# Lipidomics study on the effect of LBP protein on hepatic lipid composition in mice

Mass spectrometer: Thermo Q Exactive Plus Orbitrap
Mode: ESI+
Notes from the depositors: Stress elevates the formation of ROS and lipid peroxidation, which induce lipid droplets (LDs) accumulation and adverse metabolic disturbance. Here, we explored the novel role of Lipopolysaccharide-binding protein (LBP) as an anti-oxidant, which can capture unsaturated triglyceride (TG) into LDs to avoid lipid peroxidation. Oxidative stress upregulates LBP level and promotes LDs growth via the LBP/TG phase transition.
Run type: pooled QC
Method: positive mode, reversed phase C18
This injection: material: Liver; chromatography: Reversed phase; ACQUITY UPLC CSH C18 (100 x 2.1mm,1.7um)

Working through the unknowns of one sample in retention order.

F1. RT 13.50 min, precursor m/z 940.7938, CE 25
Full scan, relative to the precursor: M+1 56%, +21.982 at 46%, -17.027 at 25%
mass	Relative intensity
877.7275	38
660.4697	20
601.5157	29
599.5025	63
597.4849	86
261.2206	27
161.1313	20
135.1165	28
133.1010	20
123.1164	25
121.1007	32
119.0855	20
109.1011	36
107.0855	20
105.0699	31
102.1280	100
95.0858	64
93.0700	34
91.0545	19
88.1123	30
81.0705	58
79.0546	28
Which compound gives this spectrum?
The ion is C59H106NO7+. This scan alone may not settle the call. Estimated probability 0.90.
Fragment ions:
  m/z 79.0546 C6H7+
  m/z 81.0705 C6H9+
  m/z 91.0545 C7H7+
  m/z 93.0700 C7H9+
  m/z 95.0858 C7H11+
  m/z 105.0699 C8H9+
  m/z 107.0855 C8H11+
  m/z 109.1011 C8H13+
  m/z 119.0855 C9H11+
  m/z 121.1007 C9H13+
  m/z 123.1164 C9H15+
  m/z 133.1010 C10H13+
  m/z 135.1165 C10H15+
  m/z 599.5025 C39H67O4+
  m/z 877.7275 C57H97O6+ loss of C2H9NO

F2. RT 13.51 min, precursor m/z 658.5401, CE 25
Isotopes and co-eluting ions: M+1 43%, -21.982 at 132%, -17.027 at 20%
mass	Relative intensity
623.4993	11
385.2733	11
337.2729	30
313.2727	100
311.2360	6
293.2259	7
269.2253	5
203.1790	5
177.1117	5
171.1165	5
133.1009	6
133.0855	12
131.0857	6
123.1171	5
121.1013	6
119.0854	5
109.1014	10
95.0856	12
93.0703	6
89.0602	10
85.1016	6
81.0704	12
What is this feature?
The ion is C41H72NO5+.

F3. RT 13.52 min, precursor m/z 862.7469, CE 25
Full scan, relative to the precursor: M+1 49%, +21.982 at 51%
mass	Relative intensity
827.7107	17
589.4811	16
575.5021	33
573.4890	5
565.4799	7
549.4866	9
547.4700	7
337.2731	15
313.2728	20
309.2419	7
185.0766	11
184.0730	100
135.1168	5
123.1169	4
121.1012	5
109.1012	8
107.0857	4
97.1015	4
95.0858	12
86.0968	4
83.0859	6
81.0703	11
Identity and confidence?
Losses from the precursor: H2O + NH3 to 827.7107. By mass alone: 109.1012 C8H13+, 95.0858 C7H11+, 83.0859 C6H11+, 81.0703 C6H9+. No confident formula. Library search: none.
